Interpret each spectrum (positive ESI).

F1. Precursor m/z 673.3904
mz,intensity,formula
124.015,3,C6H4O3+•
126.166,3,
171.136,2,
243.875,3,
259.207,2,C18H27O+
337.163,24,C16H26NaO6+
359.219,15,C20H32NaO4+
426.334,3,
477.715,3,
491.684,3,
492.259,3,
626.829,3,
673.394,100,C36H58NaO10+ precursor
Best ion formula, uncertain: C36H58NaO10+. This scan alone may not settle the call. Confidence 0.89. Retention time: 181 s.

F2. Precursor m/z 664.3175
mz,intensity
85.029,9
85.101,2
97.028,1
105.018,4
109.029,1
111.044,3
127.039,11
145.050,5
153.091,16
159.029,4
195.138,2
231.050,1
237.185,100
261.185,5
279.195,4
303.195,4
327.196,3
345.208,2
Formula candidates: C30H50NO15+ (100% of fragment height). The first would be C30H46O15 as [M+NH4]+. Under C30H50NO15+: peaks explained: 303.195 C19H27O3+, 261.185 C17H25O2+, 237.185 C15H25O2+, 153.091 C9H13O2+, 145.050 C6H9O4+, 127.039 C6H7O3+, 105.018 C3H5O4+, 85.029 C4H5O2+. Retention time: 174 s.

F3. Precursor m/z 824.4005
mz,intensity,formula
76.022,14,C2H6NS+
97.065,13,C6H9O+
111.081,76,C7H11O+
123.081,24,C8H11O+
135.080,10,C9H11O+
137.097,13,C9H13O+
139.075,32,C8H11O2+
145.060,20,C5H9N2O3+
162.022,23,C5H8NO3S+
165.091,20,C10H13O2+
177.033,12,
179.049,23,
183.117,13,C14H15+
187.113,16,C13H15O+
189.127,11,C13H17O+
283.169,14,
297.183,11,C18H23N3O+•
308.091,11,
315.196,12,C20H27O3+
323.200,13,
341.211,17,
369.206,43,
387.217,28,
405.226,9,
481.295,55,
499.306,100,
695.358,11,C35H55N2O10S+
824.405,35,C40H62N3O13S+ precursor
Best ion formula, uncertain: C40H62N3O13S+. Confidence 0.52. Retention time: 183 s.

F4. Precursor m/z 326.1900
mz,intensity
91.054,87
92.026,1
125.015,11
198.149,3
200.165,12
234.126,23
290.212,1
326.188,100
Fragments with one fitting formula: 91.054 C7H7+. Commonly read as 91.054 (benzyl or tropylium), though other structures fit. Formula candidates: C16H28N3O2S+ (63% of fragment height). Retention time: 189 s.

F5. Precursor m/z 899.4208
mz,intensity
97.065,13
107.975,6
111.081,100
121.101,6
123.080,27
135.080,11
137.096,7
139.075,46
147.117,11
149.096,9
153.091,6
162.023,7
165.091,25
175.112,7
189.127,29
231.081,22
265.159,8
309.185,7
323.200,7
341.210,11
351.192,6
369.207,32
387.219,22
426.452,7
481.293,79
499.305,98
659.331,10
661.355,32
Fragments with one fitting formula: 149.096 C10H13O+, 147.117 C11H15+, 135.080 C9H11O+, 123.080 C8H11O+, 111.081 C7H11O+, 97.065 C6H9O+. Retention time: 181 s.

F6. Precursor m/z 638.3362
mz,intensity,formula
97.065,8,C6H9O+
109.101,6,C8H13+
111.080,43,C7H11O+
122.027,12,C3H8NO2S+
123.080,11,C8H11O+
135.080,6,C9H11O+
137.096,5,C9H13O+
139.075,14,C8H11O2+
145.101,4,C11H13+
159.117,5,C12H15+
165.091,13,C10H13O2+
183.117,9,C14H15+
187.112,6,C13H15O+
189.127,6,C13H17O+
223.148,5,C17H19+
283.170,8,C19H23O2+
295.206,5,C21H27O+
297.184,7,C20H25O2+
309.185,6,C21H25O2+
315.195,6,C20H27O3+
323.200,9,C22H27O2+
341.211,7,C22H29O3+
343.189,6,C21H27O4+
369.207,23,C23H29O4+
387.216,19,C23H31O5+
405.228,6,C23H33O6+
481.295,44,C30H41O5+
499.305,100,C30H43O6+
Ion C33H52NO9S+, likely [M+H]+ of C33H51NO9S; structure open. Confidence 0.76. Retention time: 184 s.
Structure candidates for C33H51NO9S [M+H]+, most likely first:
- CC1(C)C(=O)C(O)CC2C1=CCC1C2(C)C(=O)CC2(C)C(C(C)(O)C(=O)CC(SCC(N)C(=O)O)C(C)(C)O)C(O)CC12C (in silico): 14%
- something else: 86%

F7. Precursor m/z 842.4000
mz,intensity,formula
97.065,13,C6H9O+
111.080,100,C7H11O+
123.081,21,C8H11O+
135.080,11,C9H11O+
137.097,10,C9H13O+
139.075,30,C8H11O2+
145.101,11,C11H13+
147.116,12,C11H15+
159.117,9,C12H15+
165.091,20,C10H13O2+
174.058,11,C7H12NO2S+
175.112,9,C12H15O+
183.117,13,C14H15+
187.112,14,C13H15O+
189.127,20,C13H17O+
283.170,11,C19H23O2+
309.186,10,C21H25O2+
315.195,8,C20H27O3+
323.200,12,C22H27O2+
341.210,10,C22H29O3+
369.206,30,C23H29O4+
387.217,22,C23H31O5+
439.284,12,C28H39O4+
463.285,22,C30H39O4+
481.295,61,C30H41O5+
499.305,90,C30H43O6+
602.315,9,
661.358,70,
Best ion formula, uncertain: C41H64NO15S+. Confidence 0.69. Retention time: 185 s.

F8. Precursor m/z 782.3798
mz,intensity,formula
91.054,4,
94.030,3,
97.065,16,C6H9O+
111.080,23,C7H11O+
119.085,3,
122.027,6,C3H8NO2S+
134.025,3,
139.075,6,C8H11O2+
145.101,5,C11H13+
151.113,4,
160.044,4,C6H10NO2S+
161.097,3,
174.058,19,C7H12NO2S+
175.112,4,C12H15O+
189.127,5,C13H17O+
237.165,5,C18H21+
265.196,5,C20H25+
307.204,6,
325.215,5,C22H29O2+
385.237,7,C24H33O4+
463.286,5,
481.294,26,C30H41O5+
584.305,5,
602.309,7,
620.325,100,C33H50NO8S+
629.297,4,
Ion C39H60NO13S+, likely [M+H]+ of C39H59NO13S; structure open. Class: Steroids and steroid derivatives. Confidence 0.79. Retention time: 173 s.

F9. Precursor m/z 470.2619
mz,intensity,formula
79.054,3,
81.070,74,C6H9+
83.086,3,
85.029,3,
97.028,4,C5H5O2+
97.101,1,
115.039,3,
123.117,100,C9H15+
127.039,1,
133.050,3,
141.127,64,C9H17O+
145.050,4,
158.155,5,C9H20NO+
237.148,3,
447.346,2,
Best ion formula, uncertain: C20H40NO11+. Confidence 0.73. Retention time: 177 s.

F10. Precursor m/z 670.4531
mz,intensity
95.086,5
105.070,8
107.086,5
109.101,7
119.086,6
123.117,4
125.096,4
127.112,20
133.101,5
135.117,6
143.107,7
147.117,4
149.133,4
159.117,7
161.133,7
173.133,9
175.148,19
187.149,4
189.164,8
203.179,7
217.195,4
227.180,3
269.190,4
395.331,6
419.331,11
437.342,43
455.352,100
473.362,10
Ion C36H64NO10+, likely [M+NH4]+ of C36H60O10; structure open. Much of the strong signal is not assigned to this ion. Retention time: 183 s.

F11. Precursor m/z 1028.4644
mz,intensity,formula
95.086,13,C7H11+
97.065,17,C6H9O+
111.080,100,C7H11O+
123.080,28,C8H11O+
135.081,15,C9H11O+
137.096,17,C9H13O+
139.075,34,C8H11O2+
145.061,41,C5H9N2O3+
145.101,12,C11H13+
147.117,10,C11H15+
159.117,13,C12H15+
162.022,13,C5H8NO3S+
165.091,26,C10H13O2+
171.117,10,C13H15+
175.112,11,C12H15O+
177.033,22,
179.049,13,
183.117,14,C14H15+
187.112,14,C13H15O+
189.128,18,C13H17O+
283.169,12,
315.196,12,C20H27O3+
323.201,13,
341.211,12,
369.206,30,
387.217,22,
481.295,54,
499.306,56,
Ion C48H74N3O19S+, likely [M+H]+ of C48H73N3O19S; structure open. Class: Steroids and steroid derivatives. Confidence 0.73. Retention time: 181 s.

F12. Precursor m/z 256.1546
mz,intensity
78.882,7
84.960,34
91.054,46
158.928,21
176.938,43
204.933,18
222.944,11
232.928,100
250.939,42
Reads as inorganic or metal-containing ion. Confidence 0.80. Retention time: 175 s.

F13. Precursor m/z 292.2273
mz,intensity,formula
91.054,44,C7H7+
200.165,25,C11H22NO2+
292.227,100,C18H30NO2+ precursor
Ion C18H30NO2+, likely [M]+ of C18H30NO2; structure open. Class: Benzene and substituted derivatives. Confidence 0.86. Retention time: 178 s.
Structure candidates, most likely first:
- C[N+](C)(CCCCCCCCC(=O)O)Cc1ccccc1 as [M]+ (in silico): 16%
- 11-(benzylamino)undecanoic acid, O=C(O)CCCCCCCCCCNCc1ccccc1 as [M+H]+: 4%
- something else: 80%

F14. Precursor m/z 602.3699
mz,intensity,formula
98.052,2,
111.080,11,C7H11O+
114.091,2,C6H12NO+
115.939,3,
123.081,3,C8H11O+
135.115,2,
137.096,5,C9H13O+
165.092,3,C10H13O2+
236.083,3,C16H12O2+•
281.191,2,C20H25O+
308.062,2,
481.296,18,C30H41O5+
552.408,3,
584.359,20,C34H50NO7+
602.370,100,C34H52NO8+ precursor
Best ion formula, uncertain: C34H52NO8+. This scan alone may not settle the call. Confidence 0.89. Retention time: 189 s.

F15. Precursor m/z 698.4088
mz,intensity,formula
81.070,27,C6H9+
83.085,21,C6H11+
95.086,26,C7H11+
107.086,36,C8H11+
109.101,32,C8H13+
121.101,31,
145.102,42,C11H13+
147.117,45,C11H15+
149.096,22,C10H13O+
161.132,19,C12H17+
171.117,33,C13H15+
175.112,27,C12H15O+
187.111,26,C13H15O+
189.127,100,C13H17O+
191.107,34,C12H15O2+
193.122,53,C12H17O2+
323.200,21,C22H27O2+
341.212,29,C22H29O3+
383.221,33,C24H31O4+
385.239,26,C24H33O4+
387.216,24,C23H31O5+
401.231,28,C24H33O5+
407.259,22,
411.254,26,
423.292,32,
425.270,40,
465.301,58,
483.311,65,
Best ion formula, uncertain: C36H60NO12+. This scan alone may not settle the call. Confidence 0.69. Retention time: 179 s.

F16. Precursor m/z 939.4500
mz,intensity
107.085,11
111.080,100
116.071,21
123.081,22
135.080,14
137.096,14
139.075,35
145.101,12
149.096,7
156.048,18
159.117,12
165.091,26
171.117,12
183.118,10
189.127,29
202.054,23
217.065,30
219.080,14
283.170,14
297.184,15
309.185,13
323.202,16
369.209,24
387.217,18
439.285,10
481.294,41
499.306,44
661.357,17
Fragments with one fitting formula: 171.117 C13H15+, 159.117 C12H15+, 149.096 C10H13O+, 145.101 C11H13+, 137.096 C9H13O+, 135.080 C9H11O+, 123.081 C8H11O+, 116.071 C5H10NO2+, 111.080 C7H11O+, 107.085 C8H11+. Retention time: 188 s.

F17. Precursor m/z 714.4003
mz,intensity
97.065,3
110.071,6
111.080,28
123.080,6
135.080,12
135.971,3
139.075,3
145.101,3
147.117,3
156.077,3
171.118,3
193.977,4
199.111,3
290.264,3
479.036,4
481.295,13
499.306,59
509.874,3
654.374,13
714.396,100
Fragments with one fitting formula: 171.118 C13H15+, 156.077 C6H10N3O2+, 147.117 C11H15+, 123.080 C8H11O+, 111.080 C7H11O+, 110.071 C5H8N3+, 97.065 C6H9O+. Retention time: 179 s.

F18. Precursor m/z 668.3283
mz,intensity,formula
81.034,10,C5H5O+
85.029,47,C4H5O2+
87.008,13,C3H3O3+
97.029,30,C5H5O2+
105.018,25,C3H5O4+
109.028,27,C6H5O2+
127.039,52,C6H7O3+
135.081,15,C9H11O+
137.096,15,C9H13O+
145.050,12,C6H9O4+
147.117,10,C11H15+
149.096,11,C10H13O+
159.029,11,C6H7O5+
179.107,13,C11H15O2+
189.127,11,C13H17O+
213.039,15,C9H9O6+
221.154,15,C14H21O2+
223.148,12,C17H19+
231.050,11,C9H11O7+
307.206,13,C22H27O+
325.216,36,C22H29O2+
341.210,15,C22H29O3+
343.227,44,C22H31O3+
355.264,14,C24H35O2+
367.227,48,C24H31O3+
373.274,26,C24H37O3+
385.238,100,C24H33O4+
403.248,19,C24H35O5+
Best ion formula, uncertain: C33H50NO13+. Confidence 0.59. Retention time: 188 s.

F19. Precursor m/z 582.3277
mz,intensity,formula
83.049,6,C5H7O+
107.086,8,C8H11+
109.101,6,C8H13+
135.080,15,C9H11O+
137.096,16,C9H13O+
145.101,6,C11H13+
147.117,11,C11H15+
149.096,9,C10H13O+
151.112,5,C10H15O+
161.132,5,C12H17+
163.076,7,C10H11O2+
175.112,10,C12H15O+
179.107,12,C11H15O2+
189.128,13,C13H17O+
209.132,5,C16H17+
223.148,12,C17H19+
249.164,7,C19H21+
265.194,5,C20H25+
289.195,5,C22H25+
291.174,9,C21H23O+
307.205,22,C22H27O+
325.216,41,C22H29O2+
341.212,15,C22H29O3+
343.227,41,C22H31O3+
349.217,10,
367.227,52,
385.238,100,C24H33O4+
403.249,13,C24H35O5+
[M+NH4]+ of C30H44O10; a weak lead is CC(=O)C1C(O)CC2(C)C3CC=C4C(CC(OC5OC(CO)C(O)C(O)C5O)C(=O)C4(C)C)C3(C)C(=O)CC12C or something close to it. Class: Steroids and steroid derivatives. Confidence 0.51. Retention time: 180 s.
Structure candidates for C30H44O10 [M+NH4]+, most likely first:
- CC(=O)C1C(O)CC2(C)C3CC=C4C(CC(OC5OC(CO)C(O)C(O)C5O)C(=O)C4(C)C)C3(C)C(=O)CC12C: 39%
- something else: 61%

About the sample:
Sample origin: Cucumis melo
Instrument: Q Exactive
Time: 5 days
Material: root, start section
Treatment: Pseudomonas 1606 plus Bacillus 3610
Project: bacterized roots
